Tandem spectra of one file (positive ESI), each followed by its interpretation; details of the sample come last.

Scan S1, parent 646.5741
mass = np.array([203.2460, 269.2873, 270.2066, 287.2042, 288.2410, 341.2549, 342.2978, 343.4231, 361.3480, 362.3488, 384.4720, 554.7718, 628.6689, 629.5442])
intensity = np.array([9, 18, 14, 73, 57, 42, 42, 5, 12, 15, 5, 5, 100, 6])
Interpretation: Best ion formula, uncertain: C41H76NO4+. This scan alone may not settle the call. Much of the strong signal is not assigned to this ion. RT = 3720 s

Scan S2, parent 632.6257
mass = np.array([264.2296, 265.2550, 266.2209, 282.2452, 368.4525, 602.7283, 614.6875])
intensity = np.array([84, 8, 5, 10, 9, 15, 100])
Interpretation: Best ion formula, uncertain: C42H80NO2+. The selected precursor is its M+2 isotope peak. RT = 3755 s

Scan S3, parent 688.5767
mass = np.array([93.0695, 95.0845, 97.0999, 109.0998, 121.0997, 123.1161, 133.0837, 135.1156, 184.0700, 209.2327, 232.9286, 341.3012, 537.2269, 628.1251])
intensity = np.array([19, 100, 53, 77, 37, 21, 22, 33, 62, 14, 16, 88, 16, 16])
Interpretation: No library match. No confident formula. Small ions: 123.1161 C9H15+, 93.0695 C7H9+. RT = 3772 s

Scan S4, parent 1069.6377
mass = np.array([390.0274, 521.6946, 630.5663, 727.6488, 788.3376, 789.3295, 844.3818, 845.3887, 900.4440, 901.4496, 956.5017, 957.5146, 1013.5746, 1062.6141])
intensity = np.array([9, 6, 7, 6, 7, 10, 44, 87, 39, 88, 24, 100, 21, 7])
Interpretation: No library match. No confident formula. Neutral losses: C4H8 to 1013.5746. RT = 3777 s

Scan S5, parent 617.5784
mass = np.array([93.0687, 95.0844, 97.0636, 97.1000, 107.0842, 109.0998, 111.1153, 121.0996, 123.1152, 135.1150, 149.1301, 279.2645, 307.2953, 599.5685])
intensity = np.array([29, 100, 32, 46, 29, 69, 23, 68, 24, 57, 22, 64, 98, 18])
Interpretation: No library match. No confident formula. Neutral losses: H2O to 599.5685. RT = 3797 s

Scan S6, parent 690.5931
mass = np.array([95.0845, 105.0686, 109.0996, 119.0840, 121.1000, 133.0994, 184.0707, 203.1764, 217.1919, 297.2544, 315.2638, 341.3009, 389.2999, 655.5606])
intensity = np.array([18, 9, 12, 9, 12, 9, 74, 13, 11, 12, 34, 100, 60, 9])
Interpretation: Reads as inorganic or metal-containing ion. This scan alone may not settle the call. (p = 0.78). RT = 3801 s

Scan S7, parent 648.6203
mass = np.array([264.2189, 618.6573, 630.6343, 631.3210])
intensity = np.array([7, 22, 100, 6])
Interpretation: Reads as inorganic or metal-containing ion. This scan alone may not settle the call. (p = 0.78). RT = 3892 s

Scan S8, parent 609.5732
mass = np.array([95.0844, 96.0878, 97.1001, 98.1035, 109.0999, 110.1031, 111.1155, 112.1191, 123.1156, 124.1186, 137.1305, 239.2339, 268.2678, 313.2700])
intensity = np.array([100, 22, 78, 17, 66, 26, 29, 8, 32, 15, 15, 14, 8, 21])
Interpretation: Best ion formula, uncertain: C39H75O4+. The selected precursor is its M+2 isotope peak. RT = 3916 s

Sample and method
Species: Homo sapiens
MS platform: LTQ Orbitrap Velos
Study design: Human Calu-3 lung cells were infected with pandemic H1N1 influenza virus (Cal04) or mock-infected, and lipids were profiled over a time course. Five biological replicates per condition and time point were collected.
Material: cultured lung cells, lipid extract
Method: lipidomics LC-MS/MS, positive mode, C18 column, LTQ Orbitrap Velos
Strain: Calu-3
Treatment: mock infection
Time: 24 h
Extract: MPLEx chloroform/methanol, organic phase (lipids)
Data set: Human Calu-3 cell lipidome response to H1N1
Tags: omics, lipidomics, H7N9
